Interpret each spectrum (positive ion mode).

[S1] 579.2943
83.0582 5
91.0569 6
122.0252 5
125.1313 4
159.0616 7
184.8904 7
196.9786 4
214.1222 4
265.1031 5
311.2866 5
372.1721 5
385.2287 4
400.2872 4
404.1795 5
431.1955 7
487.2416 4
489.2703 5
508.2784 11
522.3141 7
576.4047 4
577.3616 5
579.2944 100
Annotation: Tentative composition C32H44NaO8+. This scan alone may not settle the call. Observed at 7.0 min.

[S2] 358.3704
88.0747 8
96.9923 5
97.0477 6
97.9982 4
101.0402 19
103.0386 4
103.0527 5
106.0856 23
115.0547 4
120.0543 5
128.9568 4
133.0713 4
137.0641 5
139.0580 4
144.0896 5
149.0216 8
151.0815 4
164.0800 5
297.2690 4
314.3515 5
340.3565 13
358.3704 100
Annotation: By mass alone: 115.0547 C9H7+, 103.0386 C4H7O3+, 101.0402 C8H5+. Observed at 6.4 min.

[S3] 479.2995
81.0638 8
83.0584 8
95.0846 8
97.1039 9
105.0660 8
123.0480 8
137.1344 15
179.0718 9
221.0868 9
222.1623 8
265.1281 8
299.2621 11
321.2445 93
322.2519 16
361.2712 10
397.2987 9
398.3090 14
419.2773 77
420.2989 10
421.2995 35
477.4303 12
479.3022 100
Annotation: Ion C25H44NaO7+, likely [M+Na]+ of C25H44O7; structure open. This scan alone may not settle the call. Estimated probability 0.90. Observed at 7.0 min.
Peak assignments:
- m/z 179.0718 C10H11O3+
- m/z 265.1281 C11H21O7+
- m/z 321.2445 C20H33O3+
- m/z 322.2519 C20H34O3+•
- m/z 361.2712 C21H38NaO3+
- m/z 397.2987 C23H41O5+ (loss of C2H3NaO2)
- m/z 419.2773 C23H40NaO5+ (loss of C2H4O2)
- m/z 421.2995 C25H41O5+ (loss of H3NaO2)
- m/z 479.3022 precursor

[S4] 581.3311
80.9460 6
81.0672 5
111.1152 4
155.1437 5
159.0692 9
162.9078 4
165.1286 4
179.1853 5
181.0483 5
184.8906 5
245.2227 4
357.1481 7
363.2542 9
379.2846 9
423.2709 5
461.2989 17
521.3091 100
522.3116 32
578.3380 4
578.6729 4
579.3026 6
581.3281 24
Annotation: Ion C29H50NaO10+, likely [M+Na]+ of C29H50O10; structure open. This scan alone may not settle the call. Estimated probability 0.92. Observed at 7.0 min.
Peak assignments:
- m/z 155.1437 C10H19O+
- m/z 181.0483 C7H10NaO4+
- m/z 521.3091 C27H46NaO8+ (loss of C2H4O2)
- m/z 581.3281 precursor

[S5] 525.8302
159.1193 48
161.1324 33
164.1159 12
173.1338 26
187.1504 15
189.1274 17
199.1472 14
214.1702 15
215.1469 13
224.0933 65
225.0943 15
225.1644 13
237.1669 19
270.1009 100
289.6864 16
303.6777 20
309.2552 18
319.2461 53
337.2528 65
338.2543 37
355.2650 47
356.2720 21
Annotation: By mass alone: 173.1338 C13H17+. Observed at 6.3 min.

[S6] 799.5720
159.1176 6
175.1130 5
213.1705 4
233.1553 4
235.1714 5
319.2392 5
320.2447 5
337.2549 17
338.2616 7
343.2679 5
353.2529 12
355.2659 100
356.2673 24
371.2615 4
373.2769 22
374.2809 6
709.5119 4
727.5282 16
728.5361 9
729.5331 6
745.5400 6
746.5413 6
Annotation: [M+H]+ of C48H78O9; a weak lead is CC(CCC(=O)OC1CCC2(C)C(C1)CC(O)C1C2CC(O)C2(C)C(C(C)CCC(=O)O)CCC12)C1CCC2C3C(O)CC4CC(O)CCC4(C)C3CC(O)C12C or something close to it. Estimated probability 0.51. Observed at 6.6 min.
Candidates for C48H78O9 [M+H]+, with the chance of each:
- CC(CCC(=O)OC1CCC2(C)C(C1)CC(O)C1C2CC(O)C2(C)C(C(C)CCC(=O)O)CCC12)C1CCC2C3C(O)CC4CC(O)CCC4(C)C3CC(O)C12C, p=38%
- CC(CCC(=O)OC(=O)CCC(C)C1CCC2C3C(O)CC4CC(O)CCC4(C)C3CC(O)C12C)C1CCC2C3C(O)CC4CC(O)CCC4(C)C3CC(O)C12C, p=32%
- other, p=30%
Peak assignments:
- m/z 159.1176 C12H15+
- m/z 175.1130 C12H15O+
- m/z 235.1714 C15H23O2+
- m/z 337.2549 C24H33O+
- m/z 355.2659 C24H35O2+
- m/z 371.2615 C24H35O3+
- m/z 373.2769 C24H37O3+
- m/z 709.5119 C44H69O7+ (loss of C4H10O2)
- m/z 729.5331 C44H73O8+ (loss of C4H6O)
- m/z 745.5400 C48H73O6+ (loss of 3 H2O)

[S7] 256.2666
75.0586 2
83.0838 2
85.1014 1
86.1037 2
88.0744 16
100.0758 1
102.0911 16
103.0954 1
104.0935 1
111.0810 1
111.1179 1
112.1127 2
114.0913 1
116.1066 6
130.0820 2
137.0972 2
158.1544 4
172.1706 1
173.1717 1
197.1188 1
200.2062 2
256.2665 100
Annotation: By mass alone: 111.1179 C8H15+. Observed at 7.0 min.

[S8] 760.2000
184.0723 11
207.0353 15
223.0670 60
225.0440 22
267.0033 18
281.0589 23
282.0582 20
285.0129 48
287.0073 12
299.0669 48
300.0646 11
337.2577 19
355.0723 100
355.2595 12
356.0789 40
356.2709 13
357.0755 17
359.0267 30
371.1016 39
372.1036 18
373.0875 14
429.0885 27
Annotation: Likely siloxane background ion. This scan alone may not settle the call. Estimated probability 0.93. Observed at 6.8 min.

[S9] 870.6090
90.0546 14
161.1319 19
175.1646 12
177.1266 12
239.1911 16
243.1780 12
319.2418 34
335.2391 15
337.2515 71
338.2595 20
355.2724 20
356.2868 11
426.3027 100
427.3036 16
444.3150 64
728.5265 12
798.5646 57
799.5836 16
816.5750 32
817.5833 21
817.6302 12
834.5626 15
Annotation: By mass alone: 90.0546 C3H8NO2+. Observed at 6.4 min.

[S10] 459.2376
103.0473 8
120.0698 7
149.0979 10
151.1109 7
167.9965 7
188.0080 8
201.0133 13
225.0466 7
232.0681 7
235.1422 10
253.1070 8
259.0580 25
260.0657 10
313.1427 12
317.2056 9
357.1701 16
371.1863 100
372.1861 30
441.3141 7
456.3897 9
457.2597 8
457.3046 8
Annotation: Tentative composition C24H36NaO7+. This scan alone may not settle the call. Estimated probability 0.73. Observed at 6.7 min.
Peak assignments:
- m/z 149.0979 C10H13O+
- m/z 151.1109 C8H16NaO+
- m/z 259.0580 C12H12NaO5+
- m/z 313.1427 C17H22NaO4+

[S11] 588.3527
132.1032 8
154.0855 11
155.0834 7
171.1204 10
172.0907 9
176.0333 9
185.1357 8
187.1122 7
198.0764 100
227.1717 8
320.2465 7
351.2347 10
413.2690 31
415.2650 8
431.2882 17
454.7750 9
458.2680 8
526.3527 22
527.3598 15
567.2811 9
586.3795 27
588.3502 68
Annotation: Ion C31H51NNaO8+, likely [M+Na]+ of C31H51NO8; structure open. This scan alone may not settle the call. Estimated probability 0.81. Observed at 6.1 min.
Peak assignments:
- m/z 132.1032 C6H14NO2+
- m/z 154.0855 C6H13NNaO2+
- m/z 176.0333 C7H7NNaO3+
- m/z 187.1122 C13H15O+
- m/z 198.0764 C9H12NO4+
- m/z 320.2465 C16H34NO5+
- m/z 415.2650 C29H35O2+
- m/z 526.3527 C30H49NNaO5+ (loss of CH2O3)
- m/z 588.3502 precursor

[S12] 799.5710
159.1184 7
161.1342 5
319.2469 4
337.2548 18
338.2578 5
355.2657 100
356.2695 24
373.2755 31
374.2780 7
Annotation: Tentative composition C48H79O9+. This scan alone may not settle the call. Estimated probability 0.80. Observed at 6.7 min.
Peak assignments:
- m/z 159.1184 C12H15+
- m/z 161.1342 C12H17+
- m/z 337.2548 C24H33O+
- m/z 355.2657 C24H35O2+
- m/z 373.2755 C24H37O3+

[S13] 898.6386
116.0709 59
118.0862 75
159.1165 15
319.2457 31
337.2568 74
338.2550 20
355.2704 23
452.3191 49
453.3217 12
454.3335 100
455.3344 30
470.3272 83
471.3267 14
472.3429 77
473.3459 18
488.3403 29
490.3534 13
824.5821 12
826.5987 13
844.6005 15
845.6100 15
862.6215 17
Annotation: Losses from the precursor: 2 H2O to 862.6215. By mass alone: 118.0862 C5H12NO2+, 116.0709 C5H10NO2+. Observed at 6.6 min.

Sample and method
MS platform: maXis
This injection: method: maXis Q-ToF LC-MS/MS; run type: standard; material: synthetic conjugated bile acid mixture (bile acids CA, CDCA, DCA, HDCA, UDCA, muricholic acids with amino acids)
Study: Synthetic Conjugated Bile Acid Mixtures qtof
Keywords: bile acids, synthesis, standards
